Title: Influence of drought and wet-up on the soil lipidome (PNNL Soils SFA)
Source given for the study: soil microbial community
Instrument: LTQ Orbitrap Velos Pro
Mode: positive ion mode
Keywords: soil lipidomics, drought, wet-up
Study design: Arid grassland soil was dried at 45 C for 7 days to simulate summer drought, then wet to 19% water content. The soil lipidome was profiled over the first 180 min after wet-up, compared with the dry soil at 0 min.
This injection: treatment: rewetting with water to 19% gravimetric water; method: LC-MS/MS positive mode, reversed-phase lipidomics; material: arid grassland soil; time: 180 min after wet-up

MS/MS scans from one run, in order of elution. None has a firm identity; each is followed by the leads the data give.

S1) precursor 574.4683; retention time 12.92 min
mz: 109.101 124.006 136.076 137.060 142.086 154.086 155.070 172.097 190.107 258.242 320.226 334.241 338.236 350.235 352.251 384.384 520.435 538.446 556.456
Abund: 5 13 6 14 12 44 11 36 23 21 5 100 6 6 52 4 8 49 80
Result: Best ion formula, uncertain: C32H64NO7+. Confidence 0.54.

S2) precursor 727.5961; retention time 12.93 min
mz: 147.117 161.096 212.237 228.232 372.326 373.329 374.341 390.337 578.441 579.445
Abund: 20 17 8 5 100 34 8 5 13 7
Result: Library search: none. Candidate ion formulas, none certain: C45H79N2O5+ (89% of fragment height). Small ions: 147.117 C11H15+.

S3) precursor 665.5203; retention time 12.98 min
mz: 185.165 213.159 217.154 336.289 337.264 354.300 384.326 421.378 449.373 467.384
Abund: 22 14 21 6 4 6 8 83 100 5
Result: Best ion formula, uncertain: C37H69N4O6+. Confidence 0.63.

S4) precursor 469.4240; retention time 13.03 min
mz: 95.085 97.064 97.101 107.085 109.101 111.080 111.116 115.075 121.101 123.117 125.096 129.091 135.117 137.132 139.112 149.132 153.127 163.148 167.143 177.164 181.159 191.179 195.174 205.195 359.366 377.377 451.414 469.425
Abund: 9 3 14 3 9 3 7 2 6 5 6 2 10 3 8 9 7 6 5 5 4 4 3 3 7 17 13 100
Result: A weak lead: MG 26:1, C29H56O4, [M+H]+. Confidence 0.61.

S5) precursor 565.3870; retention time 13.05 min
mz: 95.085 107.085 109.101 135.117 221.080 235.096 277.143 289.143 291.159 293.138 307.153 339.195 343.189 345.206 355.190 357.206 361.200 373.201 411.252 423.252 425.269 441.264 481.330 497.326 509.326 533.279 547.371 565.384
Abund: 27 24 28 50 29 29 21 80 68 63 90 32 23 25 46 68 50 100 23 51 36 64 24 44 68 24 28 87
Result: C36H53O5+; most likely C36H52O5 as [M+H]+. No structure assigned. Likely class: Prenol lipids. Confidence 0.77.
Ranked candidates for C36H52O5 [M+H]+: CCC(C)C(=O)C12C(=O)C3=C(OC(C)(C)C4OC34)C(CC=C(C)C)(CC(CC=C(C)C)C1(C)CCC=C(C)C)C2=O (in silico) (10%) | CCC(C)C(=O)C12C(=O)C3(CC=C(C)CCC=C(C)C)CC(C(C4OC4(C)C)C(CC=C(C)C)(C3=O)C1=O)C2(C)C (4%) | other (86%)

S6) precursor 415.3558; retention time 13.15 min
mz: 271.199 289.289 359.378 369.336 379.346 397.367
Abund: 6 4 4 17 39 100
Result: Best ion formula, uncertain: C28H47O2+. A better scan would help confirm this. Much of the strong signal is not assigned to this ion.

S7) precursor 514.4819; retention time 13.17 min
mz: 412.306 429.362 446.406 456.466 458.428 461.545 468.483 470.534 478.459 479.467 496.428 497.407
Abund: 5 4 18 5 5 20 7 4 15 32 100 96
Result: Best ion formula, uncertain: C31H64NO4+. Much of the strong signal is not assigned to this ion.

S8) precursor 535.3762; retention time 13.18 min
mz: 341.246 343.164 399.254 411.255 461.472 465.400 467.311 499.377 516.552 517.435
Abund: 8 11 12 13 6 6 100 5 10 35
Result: Best ion formula, uncertain: C35H51O4+. A better scan would help confirm this.

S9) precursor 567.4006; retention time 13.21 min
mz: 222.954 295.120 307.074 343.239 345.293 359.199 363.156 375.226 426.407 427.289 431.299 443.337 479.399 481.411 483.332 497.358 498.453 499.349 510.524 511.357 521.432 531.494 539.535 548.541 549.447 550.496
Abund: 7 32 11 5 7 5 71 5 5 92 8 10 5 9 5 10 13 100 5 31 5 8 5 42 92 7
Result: The ion is C36H55O5+. A better scan would help confirm this. Much of the strong signal is not assigned to this ion.

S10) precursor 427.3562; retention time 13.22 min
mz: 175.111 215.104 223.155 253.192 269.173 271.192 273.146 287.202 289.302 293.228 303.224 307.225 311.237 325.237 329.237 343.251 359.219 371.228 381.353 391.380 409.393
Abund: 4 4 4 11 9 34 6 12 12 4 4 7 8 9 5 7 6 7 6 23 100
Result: The ion is C29H47O2+. A better scan would help confirm this. Much of the strong signal is not assigned to this ion.

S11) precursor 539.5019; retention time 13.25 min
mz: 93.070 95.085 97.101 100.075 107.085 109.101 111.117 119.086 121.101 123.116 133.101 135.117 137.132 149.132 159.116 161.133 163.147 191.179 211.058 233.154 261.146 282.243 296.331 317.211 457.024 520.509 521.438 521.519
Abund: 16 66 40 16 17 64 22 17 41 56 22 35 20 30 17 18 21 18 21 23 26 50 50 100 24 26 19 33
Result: Best ion formula, uncertain: C34H67O4+. Another ion of the same compound would help confirm this. Confidence 0.83.

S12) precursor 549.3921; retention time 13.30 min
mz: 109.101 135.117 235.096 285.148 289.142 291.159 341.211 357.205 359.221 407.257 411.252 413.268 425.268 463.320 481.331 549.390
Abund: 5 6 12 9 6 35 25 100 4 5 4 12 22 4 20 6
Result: Best ion formula, uncertain: C36H53O4+. Likely class: Prenol lipids. Confidence 0.79.

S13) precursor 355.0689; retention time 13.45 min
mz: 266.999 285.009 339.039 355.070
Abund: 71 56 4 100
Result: Likely siloxane background ion. Confidence 0.95.

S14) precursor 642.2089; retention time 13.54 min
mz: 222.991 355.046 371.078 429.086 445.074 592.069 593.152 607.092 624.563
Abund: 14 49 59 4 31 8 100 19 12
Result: Likely siloxane background ion. A better scan would help confirm this. Confidence 0.93.

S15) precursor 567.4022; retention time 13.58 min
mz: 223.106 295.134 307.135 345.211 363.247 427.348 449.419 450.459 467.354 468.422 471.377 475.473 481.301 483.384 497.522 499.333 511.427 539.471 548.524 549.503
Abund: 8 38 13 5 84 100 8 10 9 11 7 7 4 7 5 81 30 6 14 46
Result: The ion is C36H55O5+. A better scan would help confirm this. Much of the strong signal is not assigned to this ion.
